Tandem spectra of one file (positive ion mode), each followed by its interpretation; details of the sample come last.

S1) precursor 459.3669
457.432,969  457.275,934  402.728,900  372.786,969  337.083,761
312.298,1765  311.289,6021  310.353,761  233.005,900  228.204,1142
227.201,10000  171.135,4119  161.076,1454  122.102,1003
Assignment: Ion formula probably C26H51O6+. A better scan would help confirm this. Some main peaks are unassigned, so the spectrum may be mixed. tR 8.4 min.

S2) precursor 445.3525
443.321,1495  380.937,450  341.194,482  312.299,1639  311.294,10000 [C20H39O2+]
291.943,434  258.132,530  196.117,530  195.120,948  151.094,948
141.161,434  125.116,482  89.055,1174  85.110,723
Assignment: Ion formula probably C25H49O6+. tR 8.5 min.
Chance of each structure for C25H48O6 [M+H]+: 9% 3-[2-(2-octadecanoyloxyethoxy)ethoxy]propanoic acid, CCCCCCCCCCCCCCCCCC(=O)OCCOCCOCCC(=O)O | 7% 2-[2-(2-methoxy-2-oxoethoxy)ethoxy]ethyl octadecanoate, CCCCCCCCCCCCCCCCCC(=O)OCCOCCOCC(=O)OC | 84% other

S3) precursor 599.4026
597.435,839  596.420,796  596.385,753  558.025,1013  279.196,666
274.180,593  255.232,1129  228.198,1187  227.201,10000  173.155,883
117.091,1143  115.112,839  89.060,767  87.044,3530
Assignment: By mass alone: 117.091 C6H13O2+, 115.112 C7H15O+, 89.060 C4H9O2+, 87.044 C4H7O2+. tR 8.5 min.

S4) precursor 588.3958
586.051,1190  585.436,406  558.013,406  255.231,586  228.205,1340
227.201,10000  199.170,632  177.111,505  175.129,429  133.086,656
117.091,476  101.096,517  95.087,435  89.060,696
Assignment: By mass alone: 89.060 C4H9O2+. tR 8.6 min.

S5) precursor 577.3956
577.390,345 [precursor]  575.375,680  574.390,586  458.280,345  358.260,335
340.308,366  296.305,450  273.209,366  255.232,356  228.203,910
227.201,10000 [C14H27O2+]  205.158,335  133.086,607  115.075,460 [C6H11O2+]
Assignment: Ion formula probably C30H57O10+. tR 8.6 min.
Chance of each structure for C30H56O10 [M+H]+: 30% C=C(C)C(=O)OCCOCCOCCOCCOCCOCCOCCOC(=O)CCCCCCCCCCC | 13% CCCCCCCCCCCC(O)CC(=O)OC(CCCCCCC)CC(=O)OC1OC(CO)C(O)C(O)C1O | 6% CCCCCCCCCCCC(CC(=O)OC(=O)CC(O)CCCCCCC)OC1OC(CO)C(O)C(O)C1O | 51% other

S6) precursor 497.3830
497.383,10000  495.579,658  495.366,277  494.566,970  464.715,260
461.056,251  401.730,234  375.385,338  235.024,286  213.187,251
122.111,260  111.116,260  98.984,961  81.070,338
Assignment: By mass alone: 111.116 C8H15+, 81.070 C6H9+. tR 8.6 min.

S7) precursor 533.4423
531.352,1779  340.328,1979  339.326,10000 [C22H43O2+]  282.274,881  233.170,488
228.203,767  227.199,2014 [C14H27O2+]  198.909,392  175.134,1168  133.094,323
117.090,1438 [C6H13O2+]  101.092,488  87.046,349  81.030,872
Assignment: Likely formula C30H60O7 ([M+H]+, ion C30H61O7+). A better scan would help confirm this. tR 8.6 min.
Chance of each structure for C30H60O7 [M+H]+: 16% CCCCCCCCCCCCCCCCCCCC(=O)OCCOCCOCCOCCOCCO (in silico) | 84% other

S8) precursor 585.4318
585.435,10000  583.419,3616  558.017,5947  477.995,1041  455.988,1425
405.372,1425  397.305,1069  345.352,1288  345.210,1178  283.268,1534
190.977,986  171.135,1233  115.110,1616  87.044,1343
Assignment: By mass alone: 87.044 C4H7O2+. tR 8.7 min.

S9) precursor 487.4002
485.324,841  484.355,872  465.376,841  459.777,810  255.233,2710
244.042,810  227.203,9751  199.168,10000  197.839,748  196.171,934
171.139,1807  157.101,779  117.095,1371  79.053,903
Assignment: By mass alone: 171.139 C10H19O2+, 157.101 C12H13+. tR 8.8 min.

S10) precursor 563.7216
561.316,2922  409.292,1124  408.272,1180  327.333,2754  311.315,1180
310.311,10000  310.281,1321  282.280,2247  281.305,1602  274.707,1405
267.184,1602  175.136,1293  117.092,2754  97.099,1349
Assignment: No annotation. tR 8.8 min.

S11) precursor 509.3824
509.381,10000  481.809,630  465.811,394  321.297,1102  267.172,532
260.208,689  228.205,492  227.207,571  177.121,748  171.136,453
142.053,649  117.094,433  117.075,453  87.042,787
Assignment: Ion formula probably C30H53O6+. A better scan would help confirm this. tR 8.8 min.

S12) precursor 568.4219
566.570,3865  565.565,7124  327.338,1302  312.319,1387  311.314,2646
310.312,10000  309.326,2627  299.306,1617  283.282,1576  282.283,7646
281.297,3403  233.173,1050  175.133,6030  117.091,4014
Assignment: Ion formula probably C32H58NO7+. A better scan would help confirm this. Some main peaks are unassigned, so the spectrum may be mixed. tR 8.9 min.

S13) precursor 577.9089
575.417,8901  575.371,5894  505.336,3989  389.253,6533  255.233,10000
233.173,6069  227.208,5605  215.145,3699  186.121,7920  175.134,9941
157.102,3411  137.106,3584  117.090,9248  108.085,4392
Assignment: By mass alone: 157.102 C12H13+. tR 9.0 min.

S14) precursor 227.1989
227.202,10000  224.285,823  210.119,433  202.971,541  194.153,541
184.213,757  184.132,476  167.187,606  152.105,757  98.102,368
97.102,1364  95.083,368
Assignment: Ion formula probably C14H27O2+. A better scan would help confirm this. tR 9.1 min.

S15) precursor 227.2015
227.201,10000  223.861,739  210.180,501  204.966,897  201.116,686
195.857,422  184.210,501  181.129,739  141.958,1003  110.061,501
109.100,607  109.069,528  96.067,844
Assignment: Ion formula probably C14H27O2+. A better scan would help confirm this. tR 9.1 min.

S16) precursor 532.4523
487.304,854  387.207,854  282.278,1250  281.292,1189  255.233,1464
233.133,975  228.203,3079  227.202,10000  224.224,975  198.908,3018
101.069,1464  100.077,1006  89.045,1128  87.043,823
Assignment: By mass alone: 87.043 C4H7O2+. tR 9.3 min.

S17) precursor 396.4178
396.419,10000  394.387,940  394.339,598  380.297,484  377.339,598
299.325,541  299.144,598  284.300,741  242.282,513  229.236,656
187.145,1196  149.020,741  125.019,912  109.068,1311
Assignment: Ion formula probably C26H54NO+. A better scan would help confirm this. tR 9.4 min.

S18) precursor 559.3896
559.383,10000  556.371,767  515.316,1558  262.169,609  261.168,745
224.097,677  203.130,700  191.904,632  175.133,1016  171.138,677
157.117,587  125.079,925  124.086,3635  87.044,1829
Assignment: By mass alone: 124.086 C6H10N3+, 87.044 C4H7O2+. tR 9.5 min.

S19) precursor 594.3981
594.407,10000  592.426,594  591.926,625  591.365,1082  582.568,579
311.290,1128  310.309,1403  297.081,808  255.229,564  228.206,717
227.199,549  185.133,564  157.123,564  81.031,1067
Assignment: By mass alone: 157.123 C9H17O2+. tR 9.5 min.

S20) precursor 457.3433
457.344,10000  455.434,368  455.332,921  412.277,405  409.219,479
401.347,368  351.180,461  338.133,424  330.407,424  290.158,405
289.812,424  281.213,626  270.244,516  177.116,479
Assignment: Ion formula probably C28H45N2O3+. A better scan would help confirm this. tR 9.5 min.

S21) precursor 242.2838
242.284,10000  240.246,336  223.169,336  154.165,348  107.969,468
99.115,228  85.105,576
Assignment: Composition C16H36N+; not identified further. tR 9.5 min.

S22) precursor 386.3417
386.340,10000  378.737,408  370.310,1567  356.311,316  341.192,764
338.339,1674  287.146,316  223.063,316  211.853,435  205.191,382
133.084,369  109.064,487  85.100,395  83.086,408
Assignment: Composition C26H44NO+; not identified further. A better scan would help confirm this. tR 9.5 min.

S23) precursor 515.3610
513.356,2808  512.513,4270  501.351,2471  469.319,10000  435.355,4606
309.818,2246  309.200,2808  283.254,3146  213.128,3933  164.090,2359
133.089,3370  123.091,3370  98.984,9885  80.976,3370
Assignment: Neutral losses: C2H6O to 469.319. By mass alone: 123.091 C7H11N2+. tR 9.6 min.

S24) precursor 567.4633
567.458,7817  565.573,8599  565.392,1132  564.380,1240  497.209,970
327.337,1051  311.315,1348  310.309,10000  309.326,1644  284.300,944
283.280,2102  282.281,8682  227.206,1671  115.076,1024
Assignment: By mass alone: 115.076 C6H11O2+. tR 9.6 min.

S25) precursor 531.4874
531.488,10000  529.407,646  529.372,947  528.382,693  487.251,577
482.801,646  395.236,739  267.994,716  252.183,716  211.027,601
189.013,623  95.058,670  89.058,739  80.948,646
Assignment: Ion formula probably C32H64N2NaO2+. This ion alone may not settle the call. tR 9.7 min.

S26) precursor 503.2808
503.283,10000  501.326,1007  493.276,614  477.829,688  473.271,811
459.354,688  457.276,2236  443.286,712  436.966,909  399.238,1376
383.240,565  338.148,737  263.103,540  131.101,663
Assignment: Neutral losses: CH2O to 473.271, CH2O2 to 457.276. tR 10.0 min.

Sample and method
Organism: Homo sapiens
Acquired on: maXis
Study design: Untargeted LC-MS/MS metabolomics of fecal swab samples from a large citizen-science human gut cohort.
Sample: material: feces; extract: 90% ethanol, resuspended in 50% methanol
Title: AmericanGut3K dataset
